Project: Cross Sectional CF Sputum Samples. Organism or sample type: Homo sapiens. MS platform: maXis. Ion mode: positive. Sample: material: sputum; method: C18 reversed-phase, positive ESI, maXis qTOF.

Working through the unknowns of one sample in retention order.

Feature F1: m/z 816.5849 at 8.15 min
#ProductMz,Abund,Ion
184.0730,100,
757.5187,36,C43H75NaO7P+ (C3H9N lost)
816.5780,19,precursor
146.9831,17,C4H4O4P+
185.0780,16,
758.5115,16,C42H74NNaO7P+ (C4H10 lost)
186.0809,15,
108.9832,12,
463.2232,11,C23H37NaO6P+
633.5567,11,
125.1365,10,
752.3674,10,
665.4071,10,
782.5640,10,
627.5341,9,
565.1615,9,
610.3095,9,
631.5542,9,
369.2560,9,
439.2087,9,
628.9840,9,
733.5240,9,
Interpretation: Best ion formula, uncertain: C46H84NNaO7P+. Likely class: Glycerophospholipids. Another ion of the same compound would help confirm this.

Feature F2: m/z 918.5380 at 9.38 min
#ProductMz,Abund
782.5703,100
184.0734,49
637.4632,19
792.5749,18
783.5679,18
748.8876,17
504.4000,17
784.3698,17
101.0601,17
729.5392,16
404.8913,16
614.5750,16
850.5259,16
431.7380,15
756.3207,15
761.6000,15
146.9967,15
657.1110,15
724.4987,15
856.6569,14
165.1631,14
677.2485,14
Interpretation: Low-mass fragments fit 165.1631 C12H21+, 101.0601 C5H9O2+. Formula: undetermined. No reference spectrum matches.

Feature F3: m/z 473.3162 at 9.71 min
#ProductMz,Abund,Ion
361.1943,100,C21H30O3P+
305.1284,55,C17H22O3P+
249.0633,48,
362.1994,33,
306.1358,24,C17H23O3P+•
473.3122,15,precursor
245.0998,13,
286.1670,12,
135.0082,11,
471.3532,10,
89.0574,10,
100.1131,10,
291.7153,10,
393.1970,9,
418.2601,9,
272.8017,9,
250.0770,9,
307.1311,9,
362.2609,9,
122.1042,8,
294.2400,8,
363.1905,8,
Interpretation: C29H46O3P+; most likely C29H45O3P as [M+H]+. No structure assigned. Likely class: Benzene and substituted derivatives. A better scan would help confirm this.
Ranked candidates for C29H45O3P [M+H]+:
  CC(C)(C)c1ccc(OP(C)(=O)Oc2ccc(C(C)(C)C)cc2C(C)(C)C)c(C(C)(C)C)c1 (0.22)
  bis(2,4-ditert-butylphenyl) methyl phosphite, COP(Oc1ccc(C(C)(C)C)cc1C(C)(C)C)Oc1ccc(C(C)(C)C)cc1C(C)(C)C (0.12)
  Cc1cc(C(C)(C)C)c(OP(O)Oc2ccc(C(C)(C)C)cc2C(C)(C)C)c(C(C)(C)C)c1 (0.10)
  something else (0.56)

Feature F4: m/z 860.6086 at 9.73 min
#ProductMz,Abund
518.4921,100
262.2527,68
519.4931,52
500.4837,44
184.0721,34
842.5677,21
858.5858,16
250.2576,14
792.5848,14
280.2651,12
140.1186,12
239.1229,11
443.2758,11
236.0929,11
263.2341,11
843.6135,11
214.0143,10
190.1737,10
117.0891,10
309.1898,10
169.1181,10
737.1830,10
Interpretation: Formula: undetermined. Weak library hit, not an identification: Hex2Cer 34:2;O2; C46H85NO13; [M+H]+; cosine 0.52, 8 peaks.

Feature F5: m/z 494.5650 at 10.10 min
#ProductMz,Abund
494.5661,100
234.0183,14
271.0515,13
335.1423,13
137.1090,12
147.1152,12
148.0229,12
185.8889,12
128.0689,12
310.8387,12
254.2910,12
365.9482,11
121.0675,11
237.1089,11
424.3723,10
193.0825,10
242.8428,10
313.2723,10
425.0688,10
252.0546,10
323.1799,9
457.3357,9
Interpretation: Best ion formula, uncertain: C34H72N+. Some main peaks are unassigned, so the spectrum may be mixed.

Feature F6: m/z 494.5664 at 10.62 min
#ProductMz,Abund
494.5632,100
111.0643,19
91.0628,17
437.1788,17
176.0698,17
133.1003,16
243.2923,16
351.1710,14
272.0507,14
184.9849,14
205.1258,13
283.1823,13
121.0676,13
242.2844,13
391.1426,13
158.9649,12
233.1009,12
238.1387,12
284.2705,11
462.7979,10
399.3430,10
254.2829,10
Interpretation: Best ion formula, uncertain: C34H72N+. Some main peaks are unassigned, so the spectrum may be mixed.

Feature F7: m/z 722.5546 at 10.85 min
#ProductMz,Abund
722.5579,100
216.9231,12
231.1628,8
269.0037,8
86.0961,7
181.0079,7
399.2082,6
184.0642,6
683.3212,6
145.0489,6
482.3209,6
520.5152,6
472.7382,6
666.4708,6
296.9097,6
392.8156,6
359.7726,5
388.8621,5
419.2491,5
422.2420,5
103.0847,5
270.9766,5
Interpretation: The ion is C40H77NNaO8+. Another ion of the same compound would help confirm this.

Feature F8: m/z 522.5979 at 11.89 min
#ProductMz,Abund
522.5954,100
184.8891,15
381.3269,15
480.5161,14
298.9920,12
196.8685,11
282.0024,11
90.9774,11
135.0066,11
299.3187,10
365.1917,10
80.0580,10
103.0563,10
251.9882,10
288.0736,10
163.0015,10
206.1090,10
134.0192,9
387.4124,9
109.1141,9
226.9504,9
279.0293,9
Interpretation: Best ion formula, uncertain: C36H76N+. A better scan would help confirm this. Some main peaks are unassigned, so the spectrum may be mixed.

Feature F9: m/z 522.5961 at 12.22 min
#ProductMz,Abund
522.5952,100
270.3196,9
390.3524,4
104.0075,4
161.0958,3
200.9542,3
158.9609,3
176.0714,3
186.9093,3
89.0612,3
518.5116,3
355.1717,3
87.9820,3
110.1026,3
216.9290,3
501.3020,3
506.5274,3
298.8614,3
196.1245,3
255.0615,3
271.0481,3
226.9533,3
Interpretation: Best ion formula, uncertain: C36H76N+.

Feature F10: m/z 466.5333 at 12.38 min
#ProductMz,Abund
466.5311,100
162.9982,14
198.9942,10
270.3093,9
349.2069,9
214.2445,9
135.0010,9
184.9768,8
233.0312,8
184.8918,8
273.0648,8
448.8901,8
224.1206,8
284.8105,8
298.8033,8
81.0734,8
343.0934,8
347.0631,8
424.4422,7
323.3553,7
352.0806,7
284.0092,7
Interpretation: Best ion formula, uncertain: C32H68N+.

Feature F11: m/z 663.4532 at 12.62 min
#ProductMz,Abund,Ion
495.2646,100,C30H40O4P+
551.3271,82,C34H48O4P+
607.3884,42,C38H56O4P+ (C4H8 lost)
552.3281,41,
439.2048,28,C26H32O4P+
608.3929,26,
496.2680,26,
663.4543,16,precursor
609.3929,16,
440.2007,13,
497.2744,9,
607.4833,7,
553.3326,7,
552.3843,6,
162.9964,5,
592.2413,5,
383.1349,5,
186.1275,5,
233.2587,5,
384.1508,5,
120.9866,4,
267.1255,4,
Interpretation: [M+H]+ of C42H63O4P, probably Tris(2,4-di-tert-butylphenyl)phosphate, CC(C)(C)c1ccc(OP(=O)(Oc2ccc(C(C)(C)C)cc2C(C)(C)C)Oc2ccc(C(C)(C)C)cc2C(C)(C)C)c(C(C)(C)C)c1. Likely class: Organic phosphoric acids and derivatives.
Ranked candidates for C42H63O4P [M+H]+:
  Tris(2,4-di-tert-butylphenyl)phosphate, CC(C)(C)c1ccc(OP(=O)(Oc2ccc(C(C)(C)C)cc2C(C)(C)C)Oc2ccc(C(C)(C)C)cc2C(C)(C)C)c(C(C)(C)C)c1 (0.81)
  something else (0.19)

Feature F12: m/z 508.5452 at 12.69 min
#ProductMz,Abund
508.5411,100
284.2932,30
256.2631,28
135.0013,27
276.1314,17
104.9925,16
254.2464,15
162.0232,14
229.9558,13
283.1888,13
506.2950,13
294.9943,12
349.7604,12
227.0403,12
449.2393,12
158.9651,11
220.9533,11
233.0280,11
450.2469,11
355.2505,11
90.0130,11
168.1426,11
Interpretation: Best ion formula, uncertain: C34H70NO+. Some main peaks are unassigned, so the spectrum may be mixed.
